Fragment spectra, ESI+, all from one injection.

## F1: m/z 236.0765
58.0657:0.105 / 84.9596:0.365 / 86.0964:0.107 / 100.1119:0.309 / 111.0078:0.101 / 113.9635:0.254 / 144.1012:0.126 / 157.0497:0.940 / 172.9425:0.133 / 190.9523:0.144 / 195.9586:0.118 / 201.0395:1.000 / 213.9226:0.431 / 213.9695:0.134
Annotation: Tentative composition C8H14NO7+. Elutes at 1.2 min.
Fragment ions: 58.0657 C3H8N+ | 86.0964 C5H12N+ | 111.0078 C5H3O3+ | 157.0497 C7H9O4+ (loss of CH5NO3) | 201.0395 C8H9O6+ (loss of H2O + NH3)

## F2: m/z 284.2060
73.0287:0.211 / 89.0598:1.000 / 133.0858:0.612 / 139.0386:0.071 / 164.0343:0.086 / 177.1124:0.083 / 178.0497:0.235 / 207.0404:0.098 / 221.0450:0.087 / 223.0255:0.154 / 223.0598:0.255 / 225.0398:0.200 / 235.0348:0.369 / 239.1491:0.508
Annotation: Ion C12H30NO6+, likely [M+NH4]+ of C12H26O6; structure open. Likely class: Organooxygen compounds. This scan alone may not settle the call. Elutes at 1.1 min.
Fragment ions: 73.0287 C3H5O2+ | 89.0598 C4H9O2+ | 133.0858 C6H13O3+ | 239.1491 C10H23O6+ (loss of C2H7N)
Structure candidates for C12H26O6 [M+NH4]+, most likely first: 3,6,9,12,15-Pentaoxaheptadecan-1-ol, CCOCCOCCOCCOCCOCCO (0.49) | none of these (0.51)

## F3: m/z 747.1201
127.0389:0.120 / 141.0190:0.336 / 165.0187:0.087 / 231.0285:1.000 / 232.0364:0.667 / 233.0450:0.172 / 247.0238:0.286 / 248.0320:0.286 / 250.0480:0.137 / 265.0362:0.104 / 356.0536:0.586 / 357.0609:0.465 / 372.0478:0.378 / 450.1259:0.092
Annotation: Tentative composition C36H27O18+. Likely class: Tannins. Elutes at 1.3 min.
Fragment ions: 127.0389 C6H7O3+ | 141.0190 C6H5O4+ | 165.0187 C8H5O4+ | 231.0285 C12H7O5+ | 232.0364 C12H8O5+• | 233.0450 C12H9O5+ | 247.0238 C12H7O6+ | 248.0320 C12H8O6+• | 250.0480 C12H10O6+• | 356.0536 C18H12O8+• | 357.0609 C18H13O8+ | 372.0478 C18H12O9+•

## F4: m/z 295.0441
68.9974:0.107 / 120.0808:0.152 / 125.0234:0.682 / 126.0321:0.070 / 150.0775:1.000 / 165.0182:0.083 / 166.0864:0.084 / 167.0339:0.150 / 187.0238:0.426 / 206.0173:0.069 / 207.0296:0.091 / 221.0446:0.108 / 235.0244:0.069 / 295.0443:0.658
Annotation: Mass differences fit C2H2O3 to 221.0446. Formula: undetermined. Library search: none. Elutes at 1.5 min.

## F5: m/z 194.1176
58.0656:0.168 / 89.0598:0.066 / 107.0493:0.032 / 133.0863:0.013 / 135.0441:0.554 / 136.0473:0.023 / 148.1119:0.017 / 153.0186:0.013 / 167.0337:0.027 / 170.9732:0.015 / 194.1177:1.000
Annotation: Ion C11H16NO2+, likely [M]+ of C11H16NO2; structure open. Elutes at 1.5 min.
Fragment ions: 58.0656 C3H8N+ | 107.0493 C7H7O+ (loss of C4H9NO) | 135.0441 C8H7O2+ (loss of C3H9N) | 194.1177 C11H16NO2+ precursor
Structure candidates for C11H16NO2 [M]+, most likely first: (4-carboxyphenyl)methyl-trimethylazanium, C[N+](C)(C)Cc1ccc(C(=O)O)cc1 (0.57) | (3-carboxyphenyl)methyl-trimethylazanium, C[N+](C)(C)Cc1cccc(C(=O)O)c1 (0.06) | none of these (0.37)

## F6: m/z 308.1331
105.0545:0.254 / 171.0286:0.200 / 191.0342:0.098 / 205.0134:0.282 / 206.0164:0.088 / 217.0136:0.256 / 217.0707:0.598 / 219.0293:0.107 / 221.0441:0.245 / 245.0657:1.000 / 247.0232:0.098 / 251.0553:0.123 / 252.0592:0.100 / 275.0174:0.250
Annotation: Tentative composition C12H22NO8+. Elutes at 1.4 min.
Fragment ions: 105.0545 C4H9O3+ | 191.0342 C10H7O4+ | 217.0707 C9H13O6+ (loss of C3H9NO2) | 245.0657 C10H13O7+ (loss of C2H9NO)

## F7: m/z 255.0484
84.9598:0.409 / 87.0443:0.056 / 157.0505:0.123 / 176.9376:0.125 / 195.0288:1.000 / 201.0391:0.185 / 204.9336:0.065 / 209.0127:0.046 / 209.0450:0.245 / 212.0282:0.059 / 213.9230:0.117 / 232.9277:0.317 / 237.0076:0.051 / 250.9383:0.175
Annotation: Mass differences fit C2H4O2 to 195.0288. By mass alone: 87.0443 C4H7O2+. Formula: undetermined. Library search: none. Elutes at 1.2 min.

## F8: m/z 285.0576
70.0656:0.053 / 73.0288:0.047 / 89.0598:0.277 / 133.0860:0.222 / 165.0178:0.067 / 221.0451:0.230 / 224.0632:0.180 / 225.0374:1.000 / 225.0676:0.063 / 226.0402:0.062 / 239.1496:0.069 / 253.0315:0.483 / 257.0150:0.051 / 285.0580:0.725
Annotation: Tentative composition C10H14NaO8+. This ion alone may not settle the call. Elutes at 1.4 min.
Fragment ions: 73.0288 C3H5O2+ | 89.0598 C4H9O2+ | 133.0860 C6H13O3+ | 165.0178 C8H5O4+ | 225.0374 C8H10NaO6+ (loss of C2H4O2) | 253.0315 C9H10NaO7+ (loss of CH4O) | 285.0580 C10H14NaO8+ precursor

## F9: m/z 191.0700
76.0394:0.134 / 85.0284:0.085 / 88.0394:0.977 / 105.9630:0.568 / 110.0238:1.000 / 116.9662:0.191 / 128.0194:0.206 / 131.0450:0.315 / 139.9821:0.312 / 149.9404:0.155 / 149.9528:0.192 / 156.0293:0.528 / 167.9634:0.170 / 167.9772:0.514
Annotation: By mass alone: 85.0284 C4H5O2+. Formula: undetermined. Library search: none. Elutes at 1.1 min.

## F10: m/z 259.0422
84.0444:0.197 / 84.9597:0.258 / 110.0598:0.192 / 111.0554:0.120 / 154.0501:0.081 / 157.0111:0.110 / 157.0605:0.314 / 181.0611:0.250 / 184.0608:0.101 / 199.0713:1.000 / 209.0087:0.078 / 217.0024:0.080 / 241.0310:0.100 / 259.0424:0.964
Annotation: Tentative composition C8H12NaO8+. This ion alone may not settle the call. Some main peaks are unassigned, so the spectrum may be mixed. Elutes at 1.2 min.

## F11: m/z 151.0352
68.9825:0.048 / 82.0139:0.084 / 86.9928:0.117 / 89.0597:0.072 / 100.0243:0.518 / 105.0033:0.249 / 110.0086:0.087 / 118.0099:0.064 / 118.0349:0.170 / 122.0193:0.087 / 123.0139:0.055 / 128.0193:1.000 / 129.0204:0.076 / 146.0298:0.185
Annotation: Reads as magnesium adduct ion (MgC5H7N2O2+). Elutes at 1.1 min.

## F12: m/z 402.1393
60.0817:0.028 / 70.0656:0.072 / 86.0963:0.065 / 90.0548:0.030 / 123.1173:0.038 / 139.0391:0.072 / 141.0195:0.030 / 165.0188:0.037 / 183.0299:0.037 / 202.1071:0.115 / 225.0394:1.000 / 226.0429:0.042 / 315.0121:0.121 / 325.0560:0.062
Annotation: Tentative composition C17H24NO10+. This ion alone may not settle the call. Elutes at 1.5 min.
Fragment ions: 70.0656 C4H8N+ | 86.0963 C5H12N+ | 139.0391 C7H7O3+ | 202.1071 C9H16NO4+ | 225.0394 C10H9O6+ | 325.0560 C14H13O9+ (loss of C3H11NO)

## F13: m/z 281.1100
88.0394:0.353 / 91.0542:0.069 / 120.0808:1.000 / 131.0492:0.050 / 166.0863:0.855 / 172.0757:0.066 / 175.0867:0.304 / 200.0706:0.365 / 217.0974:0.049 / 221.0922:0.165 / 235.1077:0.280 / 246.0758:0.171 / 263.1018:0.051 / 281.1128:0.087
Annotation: By mass alone: 120.0808 C8H10N+, 91.0542 C7H7+, 88.0394 C3H6NO2+. Often a marker: 120.0808 (phenylalanine immonium); isomers are possible. Formula: undetermined. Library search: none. Elutes at 1.1 min.

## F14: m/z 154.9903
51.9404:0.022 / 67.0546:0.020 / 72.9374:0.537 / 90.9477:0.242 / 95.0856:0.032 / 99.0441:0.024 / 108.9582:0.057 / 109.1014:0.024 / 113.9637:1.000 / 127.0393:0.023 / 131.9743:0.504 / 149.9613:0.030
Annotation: Likely inorganic or metal-containing ion. Elutes at 1.4 min.

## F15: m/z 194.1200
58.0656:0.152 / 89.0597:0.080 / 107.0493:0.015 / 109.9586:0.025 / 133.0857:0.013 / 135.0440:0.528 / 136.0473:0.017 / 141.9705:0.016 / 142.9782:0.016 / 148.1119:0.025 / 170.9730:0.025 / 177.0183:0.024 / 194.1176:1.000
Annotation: Ion C11H16NO2+, likely [M+H]+ of C11H15NO2; structure open. Elutes at 1.1 min.
Fragment ions: 58.0656 C3H8N+ | 135.0440 C8H7O2+ (loss of C3H9N) | 148.1119 C10H14N+ (loss of CH2O2) | 194.1176 C11H16NO2+ precursor
Structure candidates for C11H15NO2 [M+H]+, most likely first: Butyl 4-aminobenzoate, CCCCOC(=O)c1ccc(N)cc1 (0.20) | pentyl pyridine-4-carboxylate, CCCCCOC(=O)c1ccncc1 (0.04) | none of these (0.76)

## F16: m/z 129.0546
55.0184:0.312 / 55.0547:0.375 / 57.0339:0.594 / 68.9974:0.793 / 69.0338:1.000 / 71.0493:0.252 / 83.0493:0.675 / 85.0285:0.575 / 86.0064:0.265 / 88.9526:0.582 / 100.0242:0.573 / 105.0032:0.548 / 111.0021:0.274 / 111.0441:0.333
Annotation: Mass differences fit H2O to 111.0441, CH2O2 to 83.0493, C2H4O2 to 69.0338, C2H2O3 to 55.0547. By mass alone: 85.0285 C4H5O2+, 71.0493 C4H7O+, 69.0338 C4H5O+, 57.0339 C3H5O+, 55.0547 C4H7+, 55.0184 C3H3O+. Formula: undetermined. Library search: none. Elutes at 1.2 min.

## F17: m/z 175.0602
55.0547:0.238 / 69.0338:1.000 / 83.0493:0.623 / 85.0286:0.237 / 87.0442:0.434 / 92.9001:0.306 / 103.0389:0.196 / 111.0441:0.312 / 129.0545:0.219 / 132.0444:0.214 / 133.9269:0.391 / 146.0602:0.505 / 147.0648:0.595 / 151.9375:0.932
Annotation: Ion C7H11O5+, likely [M+H]+ of C7H10O5; structure open. Elutes at 1.2 min.
Fragment ions: 55.0547 C4H7+ | 69.0338 C4H5O+ | 83.0493 C5H7O+ (loss of C2H4O4) | 85.0286 C4H5O2+ (loss of C3H6O3) | 87.0442 C4H7O2+ (loss of C3H4O3) | 103.0389 C4H7O3+ (loss of C3H4O2) | 111.0441 C6H7O2+ (loss of CH2O2 + H2O) | 129.0545 C6H9O3+ (loss of CH2O2) | 147.0648 C6H11O4+ (loss of CO)
Structure candidates, most likely first: O=COC1COC2C(O)COC12 as [M+H]+ (0.41) | [2-(3,4-dihydroxyoxolan-2-yl)-2-hydroxyethyl] formate, O=COCC(O)C1OCC(O)C1O as [M+H-H2O]+ (0.06) | 3,5,10,11-tetraoxatricyclo[6.2.1.02,6]undecan-7-ol, OC1C2COC(O2)C2OCOC12 as [M+H]+ (0.06) | none of these (0.47)

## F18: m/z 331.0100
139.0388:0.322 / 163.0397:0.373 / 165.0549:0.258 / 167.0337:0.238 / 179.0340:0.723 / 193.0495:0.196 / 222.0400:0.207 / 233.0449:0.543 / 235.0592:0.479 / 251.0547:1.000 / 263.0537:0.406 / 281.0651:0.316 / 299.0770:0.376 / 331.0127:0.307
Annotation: Ion C12H11O9S+, likely [M+H]+ of C12H10O9S; structure open. This scan alone may not settle the call. Elutes at 1.0 min.
Fragment ions: 139.0388 C7H7O3+ | 163.0397 C9H7O3+ | 165.0549 C9H9O3+ | 167.0337 C8H7O4+ | 179.0340 C9H7O4+ | 193.0495 C10H9O4+ | 233.0449 C12H9O5+ (loss of H2O4S) | 235.0592 C12H11O5+ (loss of O4S) | 251.0547 C12H11O6+ (loss of SO3) | 331.0127 C12H11O9S+ precursor
Structure candidates for C12H10O9S [M+H]+, most likely first: O=S(=O)(O)Oc1cc(O)c(-c2c(O)cc(O)cc2O)c(O)c1 (0.30) | O=S(=O)(O)Oc1cc(O)cc(O)c1-c1c(O)cc(O)cc1O (in silico) (0.06) | none of these (0.64)

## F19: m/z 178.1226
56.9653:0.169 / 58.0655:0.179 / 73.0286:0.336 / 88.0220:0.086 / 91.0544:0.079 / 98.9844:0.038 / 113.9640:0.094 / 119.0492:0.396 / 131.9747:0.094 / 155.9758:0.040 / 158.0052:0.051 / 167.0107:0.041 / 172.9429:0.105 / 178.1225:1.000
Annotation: Tentative composition C11H16NO+. Elutes at 1.3 min.

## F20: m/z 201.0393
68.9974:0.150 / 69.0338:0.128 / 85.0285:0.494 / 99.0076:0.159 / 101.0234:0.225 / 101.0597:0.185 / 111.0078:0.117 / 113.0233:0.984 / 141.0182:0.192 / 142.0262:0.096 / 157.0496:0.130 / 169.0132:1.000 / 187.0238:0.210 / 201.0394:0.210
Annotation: Ion C8H9O6+, likely [M+H]+ of C8H8O6; structure open. Elutes at 1.4 min.
Fragment ions: 68.9974 C3HO2+ | 69.0338 C4H5O+ | 85.0285 C4H5O2+ | 99.0076 C4H3O3+ | 101.0234 C4H5O3+ | 101.0597 C5H9O2+ (loss of C3O4) | 111.0078 C5H3O3+ (loss of C3H6O3) | 113.0233 C5H5O3+ (loss of C3H4O3) | 141.0182 C6H5O4+ (loss of C2H4O2) | 157.0496 C7H9O4+ (loss of CO2) | 169.0132 C7H5O5+ (loss of CH4O) | 187.0238 C7H7O6+ (loss of CH2) | 201.0394 C8H9O6+ precursor

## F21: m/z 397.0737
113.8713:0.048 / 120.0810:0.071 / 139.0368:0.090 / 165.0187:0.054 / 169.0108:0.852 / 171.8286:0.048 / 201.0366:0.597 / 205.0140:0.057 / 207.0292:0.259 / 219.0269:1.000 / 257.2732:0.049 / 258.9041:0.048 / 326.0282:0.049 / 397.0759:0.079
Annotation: By mass alone: 120.0810 C8H10N+. Tentative formulas, best first: C15H18NaO11+, score 0.49. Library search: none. Elutes at 1.2 min.

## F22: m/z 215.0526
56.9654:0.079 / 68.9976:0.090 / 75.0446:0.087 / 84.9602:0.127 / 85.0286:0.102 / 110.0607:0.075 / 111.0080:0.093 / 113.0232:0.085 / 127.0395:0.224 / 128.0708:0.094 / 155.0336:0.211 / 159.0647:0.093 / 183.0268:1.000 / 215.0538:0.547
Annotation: Ion C7H12NaO6+, likely [M+Na]+ of C7H12O6; structure open. Elutes at 1.0 min.
Fragment ions: 68.9976 C3HO2+ | 75.0446 C3H7O2+ | 85.0286 C4H5O2+ | 111.0080 C5H3O3+ | 113.0232 C5H5O3+ | 127.0395 C6H7O3+ (loss of CH5NaO3) | 155.0336 C7H7O4+ (loss of H5NaO2) | 183.0268 C6H8NaO5+ (loss of CH4O) | 215.0538 C7H12NaO6+ precursor
Structure candidates for C7H12O6 [M+Na]+, most likely first: 3,3-dimethoxypentanedioic acid, COC(CC(=O)O)(CC(=O)O)OC (0.10) | 4,5-dihydroxy-6-methoxyoxane-2-carboxylic acid, COC1OC(C(=O)O)CC(O)C1O (0.04) | none of these (0.86)

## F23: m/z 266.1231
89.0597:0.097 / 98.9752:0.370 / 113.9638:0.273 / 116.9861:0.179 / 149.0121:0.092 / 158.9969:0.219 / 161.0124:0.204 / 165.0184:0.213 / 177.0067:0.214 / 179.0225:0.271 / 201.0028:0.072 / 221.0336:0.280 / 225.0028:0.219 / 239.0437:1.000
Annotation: Tentative composition C11H16N5O3+. This scan alone may not settle the call. Some main peaks are unassigned, so the spectrum may be mixed. Elutes at 1.1 min.

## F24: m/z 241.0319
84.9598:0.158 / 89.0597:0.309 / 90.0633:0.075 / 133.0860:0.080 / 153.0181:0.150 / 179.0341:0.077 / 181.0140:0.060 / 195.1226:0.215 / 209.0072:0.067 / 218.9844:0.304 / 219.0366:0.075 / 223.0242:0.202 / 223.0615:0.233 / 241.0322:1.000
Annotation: Composition C8H10NaO7+; not identified further. This ion alone may not settle the call. Elutes at 1.0 min.

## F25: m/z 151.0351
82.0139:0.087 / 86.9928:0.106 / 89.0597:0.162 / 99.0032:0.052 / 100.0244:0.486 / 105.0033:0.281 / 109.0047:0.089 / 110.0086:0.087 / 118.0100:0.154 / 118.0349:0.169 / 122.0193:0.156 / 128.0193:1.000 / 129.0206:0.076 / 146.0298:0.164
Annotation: Reads as magnesium adduct ion (MgC5H7N2O2+). This scan alone may not settle the call. Elutes at 1.3 min.

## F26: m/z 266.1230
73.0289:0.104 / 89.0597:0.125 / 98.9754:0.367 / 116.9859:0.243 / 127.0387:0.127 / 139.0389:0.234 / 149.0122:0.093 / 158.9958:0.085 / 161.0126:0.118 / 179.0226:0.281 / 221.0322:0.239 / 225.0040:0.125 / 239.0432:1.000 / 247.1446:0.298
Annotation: By mass alone: 89.0597 C4H9O2+, 73.0289 C3H5O2+. Formula: undetermined. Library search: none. Elutes at 1.5 min.

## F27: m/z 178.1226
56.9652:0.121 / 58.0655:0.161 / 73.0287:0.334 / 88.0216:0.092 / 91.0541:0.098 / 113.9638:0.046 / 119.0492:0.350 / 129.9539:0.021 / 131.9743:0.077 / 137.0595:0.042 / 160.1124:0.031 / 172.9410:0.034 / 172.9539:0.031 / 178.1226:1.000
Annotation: Tentative composition C11H16NO+. Elutes at 1.1 min.

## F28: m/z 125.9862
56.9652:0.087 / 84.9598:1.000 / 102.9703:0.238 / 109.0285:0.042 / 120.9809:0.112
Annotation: Reads as calcium adduct ion (CaC3H4NO2+). Elutes at 1.3 min.

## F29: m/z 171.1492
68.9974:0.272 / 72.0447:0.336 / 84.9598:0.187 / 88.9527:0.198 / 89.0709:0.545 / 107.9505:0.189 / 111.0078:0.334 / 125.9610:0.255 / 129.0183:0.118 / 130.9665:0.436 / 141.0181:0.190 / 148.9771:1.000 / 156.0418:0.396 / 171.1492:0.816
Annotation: Tentative composition C9H19N2O+. Some main peaks are unassigned, so the spectrum may be mixed. Elutes at 1.1 min.

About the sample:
Source given for the study: environmental samples
Acquired on: Q Exactive
Preparation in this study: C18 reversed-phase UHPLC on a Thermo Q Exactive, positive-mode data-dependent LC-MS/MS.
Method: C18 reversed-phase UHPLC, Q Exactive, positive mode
Dataset: EMP 500 Metabolomics
